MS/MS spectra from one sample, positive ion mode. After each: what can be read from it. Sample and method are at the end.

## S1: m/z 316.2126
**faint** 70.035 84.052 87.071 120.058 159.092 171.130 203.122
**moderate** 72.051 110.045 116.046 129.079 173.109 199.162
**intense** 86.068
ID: Small ions: 159.092 C10H11N2+. No confident formula. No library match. tR 2.2 min.

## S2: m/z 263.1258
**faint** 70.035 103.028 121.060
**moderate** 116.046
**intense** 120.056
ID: No confident formula. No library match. tR 2.3 min.

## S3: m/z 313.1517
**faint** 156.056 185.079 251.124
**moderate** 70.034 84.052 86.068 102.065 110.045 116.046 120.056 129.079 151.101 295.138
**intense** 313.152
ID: No confident formula. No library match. tR 2.3 min.

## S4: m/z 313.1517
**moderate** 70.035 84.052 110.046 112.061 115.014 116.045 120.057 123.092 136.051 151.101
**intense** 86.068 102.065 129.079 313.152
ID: Small ions: 123.092 C7H11N2+. No confident formula. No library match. tR 2.3 min.

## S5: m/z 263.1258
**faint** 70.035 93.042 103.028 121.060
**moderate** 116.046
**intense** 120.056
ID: No confident formula. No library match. tR 2.3 min.

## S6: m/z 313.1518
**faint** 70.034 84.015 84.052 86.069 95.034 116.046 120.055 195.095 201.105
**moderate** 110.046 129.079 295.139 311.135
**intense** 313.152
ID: Small ions: 120.055 C6H6N3+. No confident formula. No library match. tR 2.4 min.

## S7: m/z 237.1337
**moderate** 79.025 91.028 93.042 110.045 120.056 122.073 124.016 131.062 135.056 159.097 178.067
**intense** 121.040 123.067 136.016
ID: No confident formula. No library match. tR 2.4 min.

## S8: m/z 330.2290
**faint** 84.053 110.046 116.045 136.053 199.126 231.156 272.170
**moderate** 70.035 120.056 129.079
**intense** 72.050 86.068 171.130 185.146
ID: Tentative composition C17H32NO5+. A better scan would help confirm this. Some main peaks are unassigned, so the spectrum may be mixed. tR 2.7 min.

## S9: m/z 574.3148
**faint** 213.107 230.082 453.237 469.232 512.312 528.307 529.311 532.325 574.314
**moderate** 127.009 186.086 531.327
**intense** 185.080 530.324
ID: Neutral losses: CO2 to 530.324, CH2O2 to 528.307. No confident formula. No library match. tR 2.7 min.

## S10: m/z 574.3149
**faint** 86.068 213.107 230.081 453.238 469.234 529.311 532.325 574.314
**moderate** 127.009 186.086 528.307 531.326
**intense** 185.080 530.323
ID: Neutral losses: CO2 to 530.323, CH2O2 to 528.307. No confident formula. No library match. tR 2.7 min.

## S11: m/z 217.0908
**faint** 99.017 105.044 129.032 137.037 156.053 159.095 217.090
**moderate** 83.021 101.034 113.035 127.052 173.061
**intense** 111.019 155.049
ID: No confident formula. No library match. tR 2.8 min.

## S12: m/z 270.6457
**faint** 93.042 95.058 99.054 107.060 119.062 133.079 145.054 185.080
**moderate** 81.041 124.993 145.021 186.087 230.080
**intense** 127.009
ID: No confident formula. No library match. tR 2.9 min.

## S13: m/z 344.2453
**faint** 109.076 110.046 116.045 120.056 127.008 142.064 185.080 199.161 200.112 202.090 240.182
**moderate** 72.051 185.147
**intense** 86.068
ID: Small ions: 142.064 C10H8N+, 109.076 C6H9N2+. No confident formula. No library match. tR 2.9 min.

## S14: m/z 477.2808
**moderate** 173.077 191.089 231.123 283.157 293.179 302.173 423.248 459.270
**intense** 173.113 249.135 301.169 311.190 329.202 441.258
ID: Neutral losses: H2O to 459.270, 2 H2O to 441.258, 3 H2O to 423.248. No confident formula. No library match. tR 3.0 min.

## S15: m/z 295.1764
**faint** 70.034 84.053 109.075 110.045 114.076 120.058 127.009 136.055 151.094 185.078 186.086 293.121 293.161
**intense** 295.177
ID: No confident formula. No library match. tR 3.0 min.

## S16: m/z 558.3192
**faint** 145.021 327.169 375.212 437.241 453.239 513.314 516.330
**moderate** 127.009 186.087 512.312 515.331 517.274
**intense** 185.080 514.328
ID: Neutral losses: CO2 to 514.328, CH2O2 to 512.312. No confident formula. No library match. tR 3.0 min.

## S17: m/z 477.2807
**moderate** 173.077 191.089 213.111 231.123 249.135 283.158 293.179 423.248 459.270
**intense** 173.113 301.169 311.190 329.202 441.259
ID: Neutral losses: H2O to 459.270, 2 H2O to 441.259, 3 H2O to 423.248. No confident formula. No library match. tR 3.0 min.

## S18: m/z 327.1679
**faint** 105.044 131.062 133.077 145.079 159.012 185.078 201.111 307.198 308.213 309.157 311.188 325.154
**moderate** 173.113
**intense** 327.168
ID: Neutral losses: H2O to 309.157. No confident formula. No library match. tR 3.0 min.

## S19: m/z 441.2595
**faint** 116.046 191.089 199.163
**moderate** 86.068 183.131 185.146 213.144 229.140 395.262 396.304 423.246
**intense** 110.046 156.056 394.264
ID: Neutral losses: H2O to 423.246. No confident formula. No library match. tR 3.0 min.

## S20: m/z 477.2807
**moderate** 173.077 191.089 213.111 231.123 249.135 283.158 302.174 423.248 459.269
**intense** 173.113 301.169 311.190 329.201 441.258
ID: Neutral losses: H2O to 459.269, 2 H2O to 441.258, 3 H2O to 423.248. No confident formula. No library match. tR 3.1 min.

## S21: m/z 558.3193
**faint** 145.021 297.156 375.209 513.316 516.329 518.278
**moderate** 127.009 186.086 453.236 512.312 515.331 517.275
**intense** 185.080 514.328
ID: Neutral losses: CO2 to 514.328, CH2O2 to 512.312. No confident formula. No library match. tR 3.1 min.

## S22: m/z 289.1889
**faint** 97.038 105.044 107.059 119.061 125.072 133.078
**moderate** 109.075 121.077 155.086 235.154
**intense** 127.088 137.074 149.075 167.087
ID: Small ions: 109.075 C6H9N2+, 105.044 C6H5N2+. No confident formula. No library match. tR 3.1 min.

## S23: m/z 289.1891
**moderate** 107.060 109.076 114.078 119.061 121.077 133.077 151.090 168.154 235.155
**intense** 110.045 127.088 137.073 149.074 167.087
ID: Small ions: 109.076 C6H9N2+, 107.060 C6H7N2+. No confident formula. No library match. tR 3.1 min.

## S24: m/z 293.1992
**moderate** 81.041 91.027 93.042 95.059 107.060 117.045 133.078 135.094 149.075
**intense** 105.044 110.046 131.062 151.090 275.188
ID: Neutral losses: H2O to 275.188. Small ions: 107.060 C6H7N2+, 105.044 C6H5N2+. No confident formula. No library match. tR 3.2 min.

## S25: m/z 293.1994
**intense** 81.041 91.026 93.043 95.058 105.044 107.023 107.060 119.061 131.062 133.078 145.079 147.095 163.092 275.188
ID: Neutral losses: H2O to 275.188. Small ions: 107.060 C6H7N2+, 105.044 C6H5N2+. No confident formula. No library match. tR 3.2 min.

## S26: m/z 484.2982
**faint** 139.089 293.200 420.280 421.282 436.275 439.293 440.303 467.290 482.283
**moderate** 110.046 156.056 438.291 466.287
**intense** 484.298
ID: Neutral losses: H2O to 466.287, CH2O2 to 438.291, CH2O2 + H2O to 420.280. No confident formula. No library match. tR 3.2 min.

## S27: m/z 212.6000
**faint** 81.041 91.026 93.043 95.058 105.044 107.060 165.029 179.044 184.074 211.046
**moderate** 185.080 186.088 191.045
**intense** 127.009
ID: No confident formula. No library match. tR 3.3 min.

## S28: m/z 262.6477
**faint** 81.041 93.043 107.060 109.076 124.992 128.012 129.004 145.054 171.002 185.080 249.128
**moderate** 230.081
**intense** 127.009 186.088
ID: No confident formula. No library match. tR 3.3 min.

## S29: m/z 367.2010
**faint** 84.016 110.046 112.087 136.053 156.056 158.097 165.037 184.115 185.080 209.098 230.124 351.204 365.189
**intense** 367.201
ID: Tentative composition C22H27N2O3+. A better scan would help confirm this. tR 3.4 min.

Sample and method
Organism: Polyporus leptocephalus
Acquired on: impact HD
Material: mushroom fruiting body tissue
Setting: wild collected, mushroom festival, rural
Extract: methanol
Dataset: Mount Pisgah Mushrooms 2019 Samples
Keywords: Mushrooms, Mount Pisgah
MassIVE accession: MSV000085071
